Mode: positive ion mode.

Scan(title="S1", precursorMz=365.2547, msms=[(220.097,100.0,"C12H14NO3+"),(163.039,66.5,"C9H7O3+"),(112.111,37.7,"C7H14N+"),(129.138,31.1,"C7H17N2+"),(129.101,30.9),(291.169,27.3,"C16H23N2O3+ (C3H10N2 lost)"),(110.070,20.7,"C5H8N3+"),(120.080,16.7),(84.080,15.0,"C5H10N+"),(86.097,11.9,"C5H12N+"),(130.048,9.0),(221.100,8.9),(136.075,8.8,"C8H10NO+"),(164.041,8.5)])
Result: [M+H]+ of C19H32N4O3; best candidate, uncertain: COC(=O)c1ccc(C(=O)NCCCNCCCCNCCCN)cc1. A better scan would help confirm this. Elutes at 151 s.
Possible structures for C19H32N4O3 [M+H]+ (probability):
  COC(=O)c1ccc(C(=O)NCCCNCCCCNCCCN)cc1, p=0.61
  not listed, p=0.39

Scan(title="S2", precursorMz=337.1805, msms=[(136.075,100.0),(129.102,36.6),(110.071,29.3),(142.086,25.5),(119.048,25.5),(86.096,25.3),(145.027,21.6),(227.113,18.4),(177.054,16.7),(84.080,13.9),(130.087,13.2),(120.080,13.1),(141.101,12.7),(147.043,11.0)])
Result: Small ions: 130.087 C6H12NO2+, 86.096 C5H12N+, 84.080 C5H10N+. Often a marker: 86.096 (leucine or isoleucine immonium); isomers are possible. Elutes at 148 s.

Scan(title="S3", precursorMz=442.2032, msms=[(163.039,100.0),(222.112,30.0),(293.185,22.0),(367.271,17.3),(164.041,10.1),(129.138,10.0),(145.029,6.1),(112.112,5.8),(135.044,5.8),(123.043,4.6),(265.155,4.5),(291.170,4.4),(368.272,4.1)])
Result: Small ions: 129.138 C7H17N2+, 112.112 C7H14N+. Elutes at 123 s.

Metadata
Organism or sample type: Solanum tuberosum
MS platform: maXis
Preparation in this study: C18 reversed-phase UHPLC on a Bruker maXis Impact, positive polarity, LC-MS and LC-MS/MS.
Study design: Metabolite profiling of potato samples, probably covering several varieties or preparations with three replicates each. The runs include blanks and standard mixes.
Method: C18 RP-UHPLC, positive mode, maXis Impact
Study: Food potato 2018
